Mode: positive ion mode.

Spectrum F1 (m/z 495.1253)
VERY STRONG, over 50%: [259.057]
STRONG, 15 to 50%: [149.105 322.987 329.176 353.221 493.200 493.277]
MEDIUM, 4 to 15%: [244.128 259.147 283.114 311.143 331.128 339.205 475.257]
Best ion formula, uncertain: C24H24NaO10+. Observed at 215 s.

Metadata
Source: Homo sapiens
Mass spectrometer: maXis
Preparation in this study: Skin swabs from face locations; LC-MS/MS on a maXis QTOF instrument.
Material: facial skin swab
Time: day 14, 24 hours after use
Treatment: Colgate facial cleanser
Project: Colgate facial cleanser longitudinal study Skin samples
